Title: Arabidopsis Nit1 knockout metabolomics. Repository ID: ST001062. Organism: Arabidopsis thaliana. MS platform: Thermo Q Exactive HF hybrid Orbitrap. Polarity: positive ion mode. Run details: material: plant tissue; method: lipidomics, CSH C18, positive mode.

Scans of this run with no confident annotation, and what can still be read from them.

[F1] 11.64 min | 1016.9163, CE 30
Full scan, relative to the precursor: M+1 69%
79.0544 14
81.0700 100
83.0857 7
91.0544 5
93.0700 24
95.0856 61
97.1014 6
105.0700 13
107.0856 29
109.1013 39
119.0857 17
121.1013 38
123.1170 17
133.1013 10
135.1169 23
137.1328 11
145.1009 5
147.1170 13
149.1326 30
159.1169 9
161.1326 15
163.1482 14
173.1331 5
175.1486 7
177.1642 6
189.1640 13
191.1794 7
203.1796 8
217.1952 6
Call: By mass alone: 163.1482 C12H19+, 161.1326 C12H17+, 159.1169 C12H15+, 149.1326 C11H17+, 147.1170 C11H15+, 145.1009 C11H13+, 137.1328 C10H17+, 135.1169 C10H15+, 133.1013 C10H13+, 123.1170 C9H15+, 119.0857 C9H11+, 109.1013 C8H13+, 107.0856 C8H11+, 105.0700 C8H9+, 97.1014 C7H13+, 95.0856 C7H11+, 93.0700 C7H9+, 91.0544 C7H7+, 83.0857 C6H11+, 81.0700 C6H9+, 79.0544 C6H7+. No confident formula. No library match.

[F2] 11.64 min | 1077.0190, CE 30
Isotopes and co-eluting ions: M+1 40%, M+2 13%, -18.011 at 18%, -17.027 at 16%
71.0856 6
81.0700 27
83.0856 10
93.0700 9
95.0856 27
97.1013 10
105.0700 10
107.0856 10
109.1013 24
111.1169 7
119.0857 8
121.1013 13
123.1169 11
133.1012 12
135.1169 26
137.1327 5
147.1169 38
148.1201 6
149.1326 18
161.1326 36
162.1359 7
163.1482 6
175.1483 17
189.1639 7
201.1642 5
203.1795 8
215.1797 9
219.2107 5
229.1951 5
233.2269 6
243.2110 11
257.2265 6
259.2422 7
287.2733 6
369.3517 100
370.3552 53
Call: By mass alone: 163.1482 C12H19+, 161.1326 C12H17+, 149.1326 C11H17+, 147.1169 C11H15+, 137.1327 C10H17+, 135.1169 C10H15+, 133.1012 C10H13+, 123.1169 C9H15+, 119.0857 C9H11+, 111.1169 C8H15+, 109.1013 C8H13+, 107.0856 C8H11+, 105.0700 C8H9+, 97.1013 C7H13+, 95.0856 C7H11+, 93.0700 C7H9+, 83.0856 C6H11+, 81.0700 C6H9+, 71.0856 C5H11+. No confident formula. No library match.

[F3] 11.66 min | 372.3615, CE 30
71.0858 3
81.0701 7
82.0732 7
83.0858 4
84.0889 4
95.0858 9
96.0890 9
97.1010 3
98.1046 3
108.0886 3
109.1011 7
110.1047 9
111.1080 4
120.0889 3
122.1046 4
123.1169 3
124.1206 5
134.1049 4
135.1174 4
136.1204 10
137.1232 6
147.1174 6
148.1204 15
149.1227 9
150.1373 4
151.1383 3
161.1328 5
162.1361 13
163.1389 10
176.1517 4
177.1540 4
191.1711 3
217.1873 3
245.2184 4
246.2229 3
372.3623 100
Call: By mass alone: 161.1328 C12H17+, 147.1174 C11H15+, 135.1174 C10H15+, 123.1169 C9H15+, 109.1011 C8H13+, 97.1010 C7H13+, 95.0858 C7H11+, 83.0858 C6H11+, 81.0701 C6H9+, 71.0858 C5H11+. No confident formula. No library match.

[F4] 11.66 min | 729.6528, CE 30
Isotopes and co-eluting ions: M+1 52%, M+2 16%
81.0685 3
81.0746 2
95.0856 1 C7H11+
109.1014 1 C8H13+
135.1167 1 C10H15+
147.1171 1 C11H15+
161.1325 1 C12H17+
175.1489 1 C13H19+
361.3081 22 C22H42NaO2+
369.3517 3 C27H45+
729.6527 100 precursor
Call: Tentatively the lipid CE 22:1 (C49H86O2, [M+Na]+).

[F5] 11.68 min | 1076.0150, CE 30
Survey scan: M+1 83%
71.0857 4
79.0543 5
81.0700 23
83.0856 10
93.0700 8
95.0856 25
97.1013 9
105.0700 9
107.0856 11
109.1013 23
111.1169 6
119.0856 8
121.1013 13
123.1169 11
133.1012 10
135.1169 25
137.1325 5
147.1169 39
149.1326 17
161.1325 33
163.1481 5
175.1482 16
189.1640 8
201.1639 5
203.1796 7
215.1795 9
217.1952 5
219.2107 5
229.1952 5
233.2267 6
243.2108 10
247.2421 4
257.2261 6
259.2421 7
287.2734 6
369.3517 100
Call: By mass alone: 163.1481 C12H19+, 161.1325 C12H17+, 149.1326 C11H17+, 147.1169 C11H15+, 135.1169 C10H15+, 133.1012 C10H13+, 123.1169 C9H15+, 119.0856 C9H11+, 111.1169 C8H15+, 109.1013 C8H13+, 107.0856 C8H11+, 105.0700 C8H9+, 97.1013 C7H13+, 95.0856 C7H11+, 93.0700 C7H9+, 83.0856 C6H11+, 81.0700 C6H9+. No confident formula. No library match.

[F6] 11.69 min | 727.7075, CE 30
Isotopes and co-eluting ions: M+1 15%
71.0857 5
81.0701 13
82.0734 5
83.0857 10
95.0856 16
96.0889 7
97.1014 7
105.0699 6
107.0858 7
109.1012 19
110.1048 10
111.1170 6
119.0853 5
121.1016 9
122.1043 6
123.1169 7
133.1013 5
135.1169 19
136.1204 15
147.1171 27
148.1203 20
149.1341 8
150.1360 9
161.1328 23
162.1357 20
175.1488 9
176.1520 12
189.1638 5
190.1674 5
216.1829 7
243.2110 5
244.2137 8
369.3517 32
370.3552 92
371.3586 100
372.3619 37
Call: By mass alone: 161.1328 C12H17+, 147.1171 C11H15+, 135.1169 C10H15+, 133.1013 C10H13+, 123.1169 C9H15+, 111.1170 C8H15+, 109.1012 C8H13+, 107.0858 C8H11+, 105.0699 C8H9+, 97.1014 C7H13+, 95.0856 C7H11+, 83.0857 C6H11+, 81.0701 C6H9+. No confident formula. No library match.

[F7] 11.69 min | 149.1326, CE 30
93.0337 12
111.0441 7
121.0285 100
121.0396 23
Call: The ion is C11H17+. A better scan would help confirm this. The spectrum may be mixed.

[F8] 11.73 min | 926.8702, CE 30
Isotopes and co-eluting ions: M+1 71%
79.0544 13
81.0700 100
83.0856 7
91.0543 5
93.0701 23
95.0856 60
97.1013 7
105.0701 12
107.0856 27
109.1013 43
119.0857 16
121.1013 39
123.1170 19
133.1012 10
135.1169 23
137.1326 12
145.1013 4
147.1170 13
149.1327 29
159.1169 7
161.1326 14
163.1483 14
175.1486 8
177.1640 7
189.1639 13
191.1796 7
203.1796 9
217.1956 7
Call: By mass alone: 163.1483 C12H19+, 161.1326 C12H17+, 159.1169 C12H15+, 149.1327 C11H17+, 147.1170 C11H15+, 137.1326 C10H17+, 135.1169 C10H15+, 133.1012 C10H13+, 123.1170 C9H15+, 119.0857 C9H11+, 109.1013 C8H13+, 107.0856 C8H11+, 105.0701 C8H9+, 97.1013 C7H13+, 95.0856 C7H11+, 93.0701 C7H9+, 91.0543 C7H7+, 83.0856 C6H11+, 81.0700 C6H9+, 79.0544 C6H7+. No confident formula. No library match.
